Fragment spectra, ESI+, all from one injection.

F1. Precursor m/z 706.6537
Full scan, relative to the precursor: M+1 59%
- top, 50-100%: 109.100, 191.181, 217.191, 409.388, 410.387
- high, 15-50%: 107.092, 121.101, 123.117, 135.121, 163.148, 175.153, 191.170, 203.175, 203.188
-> Ion formula C48H84NO2+; adduct and structure open. This scan alone may not settle the call. Much of the strong signal is not assigned to this ion. Retention 543 s. Collision energy 20.

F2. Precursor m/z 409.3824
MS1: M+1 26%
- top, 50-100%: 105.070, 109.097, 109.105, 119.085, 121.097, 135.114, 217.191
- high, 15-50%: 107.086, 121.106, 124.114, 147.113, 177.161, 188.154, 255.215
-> Best ion formula, uncertain: C30H49+. Possibly formed in the source. Much of the strong signal is not assigned to this ion. Retention 544 s. Collision energy 20.

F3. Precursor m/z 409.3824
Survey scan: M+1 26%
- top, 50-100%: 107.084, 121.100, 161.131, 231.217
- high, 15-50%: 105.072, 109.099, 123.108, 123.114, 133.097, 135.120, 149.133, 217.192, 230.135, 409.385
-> Ion formula C30H49+; adduct and structure open. Possibly formed in the source. Much of the strong signal is not assigned to this ion. Retention 544 s. Collision energy 20.

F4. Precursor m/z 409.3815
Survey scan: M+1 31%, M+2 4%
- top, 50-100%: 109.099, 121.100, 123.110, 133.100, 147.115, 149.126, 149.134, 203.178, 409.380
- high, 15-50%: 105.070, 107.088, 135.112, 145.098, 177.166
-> Best ion formula, uncertain: C30H49+. Possibly formed in the source. Much of the strong signal is not assigned to this ion. Retention 544 s. Collision energy 20.

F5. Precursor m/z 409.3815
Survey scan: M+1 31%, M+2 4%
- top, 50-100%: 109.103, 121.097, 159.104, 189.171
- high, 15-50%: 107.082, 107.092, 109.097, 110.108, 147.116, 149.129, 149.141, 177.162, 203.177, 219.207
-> Best ion formula, uncertain: C30H49+. Possibly formed in the source. Much of the strong signal is not assigned to this ion. Retention 544 s. Collision energy 20.

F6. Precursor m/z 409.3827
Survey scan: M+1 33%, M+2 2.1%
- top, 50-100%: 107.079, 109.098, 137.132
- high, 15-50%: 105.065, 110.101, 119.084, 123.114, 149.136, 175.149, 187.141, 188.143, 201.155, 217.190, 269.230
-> Fragments with one fitting formula: 137.132 C10H17+, 105.065 C3H9N2O2+. Retention 545 s. Collision energy 20.

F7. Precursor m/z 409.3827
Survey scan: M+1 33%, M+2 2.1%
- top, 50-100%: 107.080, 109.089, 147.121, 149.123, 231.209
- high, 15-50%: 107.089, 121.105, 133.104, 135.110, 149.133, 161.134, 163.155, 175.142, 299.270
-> Ion formula C30H49+; adduct and structure open. This scan alone may not settle the call. Much of the strong signal is not assigned to this ion. Retention 545 s. Collision energy 20.

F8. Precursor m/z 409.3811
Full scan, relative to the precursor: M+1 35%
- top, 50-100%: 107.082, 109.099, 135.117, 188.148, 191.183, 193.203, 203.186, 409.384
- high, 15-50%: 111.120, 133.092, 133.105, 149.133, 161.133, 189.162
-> Best ion formula, uncertain: C30H49+. This scan alone may not settle the call. Much of the strong signal is not assigned to this ion. Retention 545 s. Collision energy 20.

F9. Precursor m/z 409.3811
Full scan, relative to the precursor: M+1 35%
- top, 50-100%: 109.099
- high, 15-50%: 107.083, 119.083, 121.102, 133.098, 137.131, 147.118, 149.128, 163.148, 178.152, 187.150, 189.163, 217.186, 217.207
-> Best ion formula, uncertain: C30H49+. Possibly formed in the source. Much of the strong signal is not assigned to this ion. Retention 545 s. Collision energy 20.

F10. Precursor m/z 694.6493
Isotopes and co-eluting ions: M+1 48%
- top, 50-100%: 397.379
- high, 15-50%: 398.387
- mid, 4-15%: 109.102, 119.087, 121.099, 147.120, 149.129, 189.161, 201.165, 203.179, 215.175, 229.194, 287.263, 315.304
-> Ion formula C47H84NO2+; adduct and structure open. This scan alone may not settle the call. Much of the strong signal is not assigned to this ion. Retention 558 s. Collision energy 20.

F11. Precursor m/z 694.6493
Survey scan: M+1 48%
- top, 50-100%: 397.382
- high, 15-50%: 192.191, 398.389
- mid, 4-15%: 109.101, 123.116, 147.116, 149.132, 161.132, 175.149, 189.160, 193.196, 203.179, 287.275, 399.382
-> Likely formula C47H80O2 ([M+NH4]+, ion C47H84NO2+). Class: Steroids and steroid derivatives. Estimated probability 0.98. Retention 558 s. Collision energy 20.
Chance of each structure for C47H80O2 [M+NH4]+: SE 29:1/18:2, CCCCCC=CCC=CCCCCCCCC(=O)OC1CCC2(C)C(=CCC3C2CCC2(C)C(C(C)CCC(CC)C(C)C)CCC32)C1 (30%) | CCCCCC=CCC=CCCCCCCCC(=O)OC1CCC2(C)C3CCC4(C)C(CCC4C(C)CCC(C)C(C)C)C3=CCC2C1C (in silico) (3%) | none of these (67%)
Fragment ions: 397.382 C29H49+ | 287.275 C21H35+ | 203.179 C15H23+ | 175.149 C13H19+ | 161.132 C12H17+ | 149.132 C11H17+ | 147.116 C11H15+ | 123.116 C9H15+ | 109.101 C8H13+

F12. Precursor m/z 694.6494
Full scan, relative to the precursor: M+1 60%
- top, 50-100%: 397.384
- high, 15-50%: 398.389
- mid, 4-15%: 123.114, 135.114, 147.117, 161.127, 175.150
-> [M+NH4]+ of C47H80O2; probably SE 29:1/18:2, CCCCCC=CCC=CCCCCCCCC(=O)OC1CCC2(C)C(=CCC3C2CCC2(C)C(C(C)CCC(CC)C(C)C)CCC32)C1 or a near isomer. Class: Steroids and steroid derivatives. Estimated probability 0.74. Retention 558 s. Collision energy 20.
Chance of each structure for C47H80O2 [M+NH4]+: SE 29:1/18:2, CCCCCC=CCC=CCCCCCCCC(=O)OC1CCC2(C)C(=CCC3C2CCC2(C)C(C(C)CCC(CC)C(C)C)CCC32)C1 (20%) | CCCCCCC=CC=CCCCCCCCC(=O)OC1CCC2(C)C(=CCC3C2CCC2(C)C(C(C)CCC(CC)C(C)C)CCC32)C1 (14%) | CC=C(CCC(C)C1CCC2C3CC=C4CC(OC(=O)CCCCCCCC=CCCCCCCCC)CCC4(C)C3CCC12C)C(C)C (13%) | CCCCCCCCCC=CCCCCCCCC(=O)OC1CCC2(C)C(=CCC3C2CCC2(C)C(C(C)C=CC(C)C(C)C)CCC32)C1 (9%) | none of these (44%)
Fragment ions: 397.384 C29H49+ | 175.150 C13H19+ | 147.117 C11H15+

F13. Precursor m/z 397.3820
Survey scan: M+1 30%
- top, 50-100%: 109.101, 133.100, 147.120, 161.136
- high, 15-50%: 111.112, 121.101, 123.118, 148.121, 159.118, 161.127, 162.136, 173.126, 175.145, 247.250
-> Fragments with one fitting formula: 159.118 C12H15+, 109.101 C8H13+. Retention 558 s. Collision energy 20.

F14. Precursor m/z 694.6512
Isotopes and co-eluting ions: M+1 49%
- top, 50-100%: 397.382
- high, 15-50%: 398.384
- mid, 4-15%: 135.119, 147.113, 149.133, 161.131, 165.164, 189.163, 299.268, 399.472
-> Tentatively SE 29:1/18:2, CCCCCC=CCC=CCCCCCCCC(=O)OC1CCC2(C)C(=CCC3C2CCC2(C)C(C(C)CCC(CC)C(C)C)CCC32)C1 or a related isomer (C47H80O2, [M+NH4]+). Class: Steroids and steroid derivatives. Estimated probability 0.54. Retention 559 s. Collision energy 20.
Chance of each structure for C47H80O2 [M+NH4]+: SE 29:1/18:2, CCCCCC=CCC=CCCCCCCCC(=O)OC1CCC2(C)C(=CCC3C2CCC2(C)C(C(C)CCC(CC)C(C)C)CCC32)C1 (54%) | none of these (46%)
Fragment ions: 397.382 C29H49+ | 189.163 C14H21+ | 165.164 C12H21+ | 161.131 C12H17+ | 149.133 C11H17+

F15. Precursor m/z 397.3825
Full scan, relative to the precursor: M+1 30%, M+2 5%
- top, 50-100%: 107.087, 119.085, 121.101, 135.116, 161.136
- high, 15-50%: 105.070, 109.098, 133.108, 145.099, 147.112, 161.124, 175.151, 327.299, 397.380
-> Best ion formula, uncertain: C29H49+. Possibly formed in the source. Much of the strong signal is not assigned to this ion. Retention 559 s. Collision energy 20.

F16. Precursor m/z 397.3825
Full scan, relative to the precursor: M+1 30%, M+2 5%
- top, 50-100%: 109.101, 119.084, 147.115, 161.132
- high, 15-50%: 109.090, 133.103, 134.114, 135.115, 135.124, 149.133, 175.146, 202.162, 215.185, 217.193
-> Best ion formula, uncertain: C29H49+. Possibly formed in the source. Much of the strong signal is not assigned to this ion. Retention 560 s. Collision energy 20.

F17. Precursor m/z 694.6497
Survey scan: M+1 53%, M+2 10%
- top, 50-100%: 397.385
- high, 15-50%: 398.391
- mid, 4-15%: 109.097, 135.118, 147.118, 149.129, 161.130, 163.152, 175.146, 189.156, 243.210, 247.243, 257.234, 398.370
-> Tentatively SE 29:1/18:2, CCCCCC=CCC=CCCCCCCCC(=O)OC1CCC2(C)C(=CCC3C2CCC2(C)C(C(C)CCC(CC)C(C)C)CCC32)C1 or a related isomer (C47H80O2, [M+NH4]+). Class: Steroids and steroid derivatives. Estimated probability 0.52. Retention 560 s. Collision energy 20.
Chance of each structure for C47H80O2 [M+NH4]+: SE 29:1/18:2, CCCCCC=CCC=CCCCCCCCC(=O)OC1CCC2(C)C(=CCC3C2CCC2(C)C(C(C)CCC(CC)C(C)C)CCC32)C1 (52%) | none of these (48%)
Fragment ions: 397.385 C29H49+ | 247.243 C18H31+ | 243.210 C18H27+ | 147.118 C11H15+ | 135.118 C10H15+

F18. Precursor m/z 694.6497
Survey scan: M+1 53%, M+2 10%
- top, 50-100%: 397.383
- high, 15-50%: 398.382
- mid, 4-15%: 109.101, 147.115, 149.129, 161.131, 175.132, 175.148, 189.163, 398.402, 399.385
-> Tentatively SE 29:1/18:2, CCCCCC=CCC=CCCCCCCCC(=O)OC1CCC2(C)C(=CCC3C2CCC2(C)C(C(C)CCC(CC)C(C)C)CCC32)C1 or a related isomer (C47H80O2, [M+NH4]+). Class: Steroids and steroid derivatives. Estimated probability 0.51. Retention 560 s. Collision energy 20.
Chance of each structure for C47H80O2 [M+NH4]+: SE 29:1/18:2, CCCCCC=CCC=CCCCCCCCC(=O)OC1CCC2(C)C(=CCC3C2CCC2(C)C(C(C)CCC(CC)C(C)C)CCC32)C1 (51%) | none of these (49%)
Fragment ions: 398.402 C25H52NO2+ | 397.383 C29H49+ | 189.163 C14H21+ | 175.148 C13H19+ | 161.131 C12H17+ | 109.101 C8H13+

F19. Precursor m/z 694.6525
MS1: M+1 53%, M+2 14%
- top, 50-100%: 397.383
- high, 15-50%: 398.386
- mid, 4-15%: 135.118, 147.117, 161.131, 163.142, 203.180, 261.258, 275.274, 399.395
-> Tentatively SE 29:1/18:2, CCCCCC=CCC=CCCCCCCCC(=O)OC1CCC2(C)C(=CCC3C2CCC2(C)C(C(C)CCC(CC)C(C)C)CCC32)C1 or a related isomer (C47H80O2, [M+NH4]+). Class: Steroids and steroid derivatives. Estimated probability 0.53. Retention 562 s. Collision energy 20.
Chance of each structure for C47H80O2 [M+NH4]+: SE 29:1/18:2, CCCCCC=CCC=CCCCCCCCC(=O)OC1CCC2(C)C(=CCC3C2CCC2(C)C(C(C)CCC(CC)C(C)C)CCC32)C1 (53%) | none of these (47%)
Fragment ions: 399.395 C29H51+ | 397.383 C29H49+ | 275.274 C20H35+ | 261.258 C19H33+ | 203.180 C15H23+ | 147.117 C11H15+

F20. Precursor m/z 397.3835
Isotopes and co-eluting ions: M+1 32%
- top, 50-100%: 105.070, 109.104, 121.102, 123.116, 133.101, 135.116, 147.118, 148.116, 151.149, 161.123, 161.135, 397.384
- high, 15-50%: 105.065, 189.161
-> Best ion formula, uncertain: C29H49+. Possibly formed in the source. Much of the strong signal is not assigned to this ion. Retention 562 s. Collision energy 20.

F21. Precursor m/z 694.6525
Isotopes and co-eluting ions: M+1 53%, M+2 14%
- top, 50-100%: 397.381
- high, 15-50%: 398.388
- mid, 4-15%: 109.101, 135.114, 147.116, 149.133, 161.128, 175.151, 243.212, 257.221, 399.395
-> Tentatively SE 29:1/18:2, CCCCCC=CCC=CCCCCCCCC(=O)OC1CCC2(C)C(=CCC3C2CCC2(C)C(C(C)CCC(CC)C(C)C)CCC32)C1 or a related isomer (C47H80O2, [M+NH4]+). Class: Steroids and steroid derivatives. Estimated probability 0.50. Retention 562 s. Collision energy 20.
Chance of each structure for C47H80O2 [M+NH4]+: SE 29:1/18:2, CCCCCC=CCC=CCCCCCCCC(=O)OC1CCC2(C)C(=CCC3C2CCC2(C)C(C(C)CCC(CC)C(C)C)CCC32)C1 (50%) | none of these (50%)
Fragment ions: 397.381 C29H49+ | 243.212 C18H27+ | 149.133 C11H17+ | 147.116 C11H15+ | 109.101 C8H13+

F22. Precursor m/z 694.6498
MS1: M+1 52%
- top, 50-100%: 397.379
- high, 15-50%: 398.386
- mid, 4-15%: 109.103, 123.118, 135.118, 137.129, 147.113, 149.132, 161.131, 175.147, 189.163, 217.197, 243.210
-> Ion formula C47H84NO2+; adduct and structure open. This scan alone may not settle the call. Retention 562 s. Collision energy 20.

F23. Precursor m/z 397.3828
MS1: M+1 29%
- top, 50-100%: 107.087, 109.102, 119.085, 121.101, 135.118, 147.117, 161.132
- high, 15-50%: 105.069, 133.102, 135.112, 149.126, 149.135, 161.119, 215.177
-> Best ion formula, uncertain: C29H49+. Possibly formed in the source. Estimated probability 0.85. Retention 563 s. Collision energy 20.
Fragment ions: 161.132 C12H17+ | 147.117 C11H15+ | 135.118 C10H15+ | 133.102 C10H13+ | 121.101 C9H13+ | 119.085 C9H11+ | 109.102 C8H13+ | 107.087 C8H11+ | 105.069 C8H9+

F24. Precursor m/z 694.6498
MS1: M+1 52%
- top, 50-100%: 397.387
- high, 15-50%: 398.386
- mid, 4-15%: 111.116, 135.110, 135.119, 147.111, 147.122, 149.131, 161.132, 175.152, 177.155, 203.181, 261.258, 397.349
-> Ion formula C47H84NO2+; adduct and structure open. This scan alone may not settle the call. Retention 563 s. Collision energy 20.

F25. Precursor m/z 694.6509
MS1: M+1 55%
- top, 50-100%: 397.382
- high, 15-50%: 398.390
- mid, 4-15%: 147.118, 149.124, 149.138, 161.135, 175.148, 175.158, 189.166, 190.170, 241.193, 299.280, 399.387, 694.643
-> [M+NH4]+ of C47H80O2; probably SE 29:1/18:2, CCCCCC=CCC=CCCCCCCCC(=O)OC1CCC2(C)C(=CCC3C2CCC2(C)C(C(C)CCC(CC)C(C)C)CCC32)C1 or a near isomer. Class: Steroids and steroid derivatives. Estimated probability 0.74. Retention 563 s. Collision energy 20.
Chance of each structure for C47H80O2 [M+NH4]+: SE 29:1/18:2, CCCCCC=CCC=CCCCCCCCC(=O)OC1CCC2(C)C(=CCC3C2CCC2(C)C(C(C)CCC(CC)C(C)C)CCC32)C1 (29%) | CCCCCCC=CC=CCCCCCCCC(=O)OC1CCC2(C)C(=CCC3C2CCC2(C)C(C(C)CCC(CC)C(C)C)CCC32)C1 (13%) | CC=C(CCC(C)C1CCC2C3CC=C4CC(OC(=O)CCCCCCCC=CCCCCCCCC)CCC4(C)C3CCC12C)C(C)C (8%) | CCCCCCCCCC=CC=CCCCCCC(=O)OC1CCC2(C)C(=CCC3C2CCC2(C)C(C(C)CCC(C)C(C)C)CCC32)C1 (5%) | none of these (45%)
Fragment ions: 694.643 C47H84NO2+ (precursor) | 397.382 C29H49+ | 241.193 C18H25+ | 175.148 C13H19+ | 147.118 C11H15+

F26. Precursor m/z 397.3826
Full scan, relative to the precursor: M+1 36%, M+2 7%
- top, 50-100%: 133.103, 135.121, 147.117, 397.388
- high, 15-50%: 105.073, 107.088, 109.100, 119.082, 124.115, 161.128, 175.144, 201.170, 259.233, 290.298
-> Fragments with one fitting formula: 147.117 C11H15+. Retention 563 s. Collision energy 20.

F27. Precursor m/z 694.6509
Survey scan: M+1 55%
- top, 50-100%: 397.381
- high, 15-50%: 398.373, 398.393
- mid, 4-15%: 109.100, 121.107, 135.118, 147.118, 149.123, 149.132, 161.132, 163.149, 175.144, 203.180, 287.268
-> [M+NH4]+ of C47H80O2; probably SE 29:1/18:2, CCCCCC=CC=CCCCCCCCCC(=O)OC1CCC2(C)C(=CCC3C2CCC2(C)C(C(C)CCC(CC)C(C)C)CCC32)C1 or a near isomer. Class: Steroids and steroid derivatives. Estimated probability 0.74. Retention 564 s. Collision energy 20.
Chance of each structure for C47H80O2 [M+NH4]+: SE 29:1/18:2, CCCCCC=CCC=CCCCCCCCC(=O)OC1CCC2(C)C(=CCC3C2CCC2(C)C(C(C)CCC(CC)C(C)C)CCC32)C1 (28%) | CCCCCCC=CC=CCCCCCCCC(=O)OC1CCC2(C)C(=CCC3C2CCC2(C)C(C(C)CCC(CC)C(C)C)CCC32)C1 (12%) | CC=C(CCC(C)C1CCC2C3CC=C4CC(OC(=O)CCCCCCCC=CCCCCCCCC)CCC4(C)C3CCC12C)C(C)C (8%) | CCCCCCCCCC=CCCCCCCCC(=O)OC1CCC2(C)C(=CCC3C2CCC2(C)C(C(C)C=CC(C)C(C)C)CCC32)C1 (8%) | none of these (44%)
Fragment ions: 397.381 C29H49+ | 203.180 C15H23+ | 163.149 C12H19+ | 161.132 C12H17+ | 149.132 C11H17+ | 109.100 C8H13+

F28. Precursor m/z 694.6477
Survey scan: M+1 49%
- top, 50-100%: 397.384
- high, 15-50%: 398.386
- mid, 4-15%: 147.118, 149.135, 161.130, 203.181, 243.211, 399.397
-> [M+NH4]+ of C47H80O2; probably SE 29:1/18:2, CCCCCC=CCC=CCCCCCCCC(=O)OC1CCC2(C)C(=CCC3C2CCC2(C)C(C(C)CCC(CC)C(C)C)CCC32)C1 or a near isomer. Class: Steroids and steroid derivatives. Estimated probability 0.84. Retention 564 s. Collision energy 20.
Chance of each structure for C47H80O2 [M+NH4]+: SE 29:1/18:2, CCCCCC=CCC=CCCCCCCCC(=O)OC1CCC2(C)C(=CCC3C2CCC2(C)C(C(C)CCC(CC)C(C)C)CCC32)C1 (49%) | none of these (51%)
Fragment ions: 399.397 C29H51+ | 397.384 C29H49+ | 243.211 C18H27+ | 203.181 C15H23+ | 147.118 C11H15+

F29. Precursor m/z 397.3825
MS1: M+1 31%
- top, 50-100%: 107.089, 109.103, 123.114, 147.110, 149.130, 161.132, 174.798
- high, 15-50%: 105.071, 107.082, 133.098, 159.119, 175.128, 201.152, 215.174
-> Ion formula C29H49+; adduct and structure open. Possibly formed in the source. Much of the strong signal is not assigned to this ion. Retention 564 s. Collision energy 20.

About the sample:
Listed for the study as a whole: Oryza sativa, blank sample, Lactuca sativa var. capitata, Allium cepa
Mass spectrometer: Waters Xevo G2 Q-Tof
Run details: tissue: bulb; organism: Allium cepa
Project: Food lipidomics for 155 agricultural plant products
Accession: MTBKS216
